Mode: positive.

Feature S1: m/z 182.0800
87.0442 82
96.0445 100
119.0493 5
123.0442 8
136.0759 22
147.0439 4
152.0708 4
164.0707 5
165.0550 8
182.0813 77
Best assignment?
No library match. Formula: undetermined. Low-mass fragments fit 136.0759 C8H10NO+, 123.0442 C7H7O2+, 96.0445 C5H6NO+, 87.0442 C4H7O2+. Often a marker: 136.0759 (tyrosine immonium); isomers are possible. Retention 0.7 min.

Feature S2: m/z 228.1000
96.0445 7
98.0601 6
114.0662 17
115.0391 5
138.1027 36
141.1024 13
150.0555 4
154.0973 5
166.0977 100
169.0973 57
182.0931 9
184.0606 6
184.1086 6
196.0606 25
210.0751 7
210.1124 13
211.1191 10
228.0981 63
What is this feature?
C9H14N3O4+; most likely C9H13N3O4 as [M+H]+. No structure assigned. (p = 0.79). Retention 0.6 min.
Peak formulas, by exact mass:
  228.0981 precursor
  184.1086 C8H14N3O2+ loss of CO2
  184.0606 C8H10NO4+ loss of CH4N2
  182.0931 C8H12N3O2+ loss of CH2O2
  169.0973 C8H13N2O2+ loss of CHNO2
  166.0977 C8H12N3O+ loss of CH2O3
  154.0973 C7H12N3O+ loss of C2H2O3
  150.0555 C8H8NO2+ loss of CH6N2O2
  141.1024 C7H13N2O+ loss of C2HNO3
  138.1027 C7H12N3+ loss of C2H2O4
  115.0391 C5H7O3+
  114.0662 C4H8N3O+
  98.0601 C5H8NO+
  96.0445 C5H6NO+

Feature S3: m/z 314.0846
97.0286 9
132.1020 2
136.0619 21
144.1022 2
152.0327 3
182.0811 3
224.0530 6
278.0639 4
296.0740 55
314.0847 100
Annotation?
[M+Na]+ of C11H17NO8; a weak lead is N-Fructosyl pyroglutamate, O=C(O)C1CCC(=O)N1CC1(O)OC(CO)C(O)C1O or something close to it. (p = 0.51). Retention 0.7 min.
Candidates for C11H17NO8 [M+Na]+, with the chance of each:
  N-Fructosyl pyroglutamate, O=C(O)C1CCC(=O)N1CC1(O)OC(CO)C(O)C1O 17%
  O=C(O)C1CCC(=O)N1CC1(O)OCC(O)C(O)C1O 9%
  something else 74%
Peak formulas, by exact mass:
  314.0847 precursor
  296.0740 C11H15NNaO7+ loss of H2O
  224.0530 C8H11NNaO5+ loss of C3H6O3
  182.0811 C9H12NO3+
  152.0327 C5H7NNaO3+
  144.1022 C7H14NO2+
  132.1020 C6H14NO2+
  97.0286 C5H5O2+

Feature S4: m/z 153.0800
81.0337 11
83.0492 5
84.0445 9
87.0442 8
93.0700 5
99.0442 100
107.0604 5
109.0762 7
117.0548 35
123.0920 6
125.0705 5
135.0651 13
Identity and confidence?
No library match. Formula: undetermined. Low-mass fragments fit 99.0442 C5H7O2+, 93.0700 C7H9+, 87.0442 C4H7O2+, 84.0445 C4H6NO+, 81.0337 C5H5O+. Retention 0.6 min.

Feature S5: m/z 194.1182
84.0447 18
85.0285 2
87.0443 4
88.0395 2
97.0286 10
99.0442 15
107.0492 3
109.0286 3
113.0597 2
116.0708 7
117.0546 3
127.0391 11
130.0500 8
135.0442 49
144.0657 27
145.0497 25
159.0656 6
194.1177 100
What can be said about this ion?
C11H16NO2+; most likely C11H15NO2 as [M+H]+. No structure assigned. (p = 0.79). Retention 0.6 min.
Peak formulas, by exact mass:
  194.1177 precursor
  135.0442 C8H7O2+ loss of C3H9N
  116.0708 C5H10NO2+ loss of C6H6
  113.0597 C6H9O2+ loss of C5H7N
  109.0286 C6H5O2+ loss of C5H11N
  107.0492 C7H7O+ loss of C4H9NO
  99.0442 C5H7O2+ loss of C6H9N
  97.0286 C5H5O2+ loss of C6H11N
  88.0395 C3H6NO2+
  87.0443 C4H7O2+
  85.0285 C4H5O2+
  84.0447 C4H6NO+

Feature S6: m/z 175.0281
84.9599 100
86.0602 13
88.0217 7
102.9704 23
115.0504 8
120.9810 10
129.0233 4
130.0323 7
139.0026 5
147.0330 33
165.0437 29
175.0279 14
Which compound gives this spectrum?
Reads as calcium adduct ion (CaC5H11O4+). (p = 0.74). Retention 0.7 min.

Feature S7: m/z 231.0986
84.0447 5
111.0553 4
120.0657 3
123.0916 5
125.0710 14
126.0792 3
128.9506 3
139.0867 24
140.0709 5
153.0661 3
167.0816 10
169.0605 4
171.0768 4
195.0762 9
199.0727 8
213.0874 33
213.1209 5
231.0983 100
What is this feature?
C9H15N2O5+; most likely C9H14N2O5 as [M+H]+. No structure assigned. (p = 0.74). Retention 0.6 min.
Peak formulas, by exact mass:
  231.0983 precursor
  213.0874 C9H13N2O4+ loss of H2O
  195.0762 C9H11N2O3+ loss of 2 H2O
  171.0768 C7H11N2O3+ loss of C2H4O2
  169.0605 C7H9N2O3+ loss of C2H6O2
  167.0816 C8H11N2O2+ loss of CH2O2 + H2O
  153.0661 C7H9N2O2+ loss of C2H6O3
  140.0709 C7H10NO2+ loss of C2H5NO3
  139.0867 C7H11N2O+ loss of C2H4O4
  125.0710 C6H9N2O+
  123.0916 C7H11N2+
  120.0657 C4H10NO3+
  111.0553 C5H7N2O+
  84.0447 C4H6NO+

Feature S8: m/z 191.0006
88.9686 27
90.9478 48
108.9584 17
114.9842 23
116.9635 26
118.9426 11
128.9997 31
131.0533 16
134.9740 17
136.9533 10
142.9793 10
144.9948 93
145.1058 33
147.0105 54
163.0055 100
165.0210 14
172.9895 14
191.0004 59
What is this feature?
Reads as iron adduct ion (FeC5H11O4+). (p = 0.97). Retention 0.7 min.

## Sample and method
Species: Fusarium culmorum
Instrument: Q-Exactive
Study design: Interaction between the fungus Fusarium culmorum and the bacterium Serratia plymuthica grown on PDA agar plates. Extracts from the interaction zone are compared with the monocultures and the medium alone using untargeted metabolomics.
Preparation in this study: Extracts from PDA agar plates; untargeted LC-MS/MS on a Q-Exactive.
Sample: medium: PDA agar; treatment: monoculture
Project: Fusarium - Serratia Interaction
Repository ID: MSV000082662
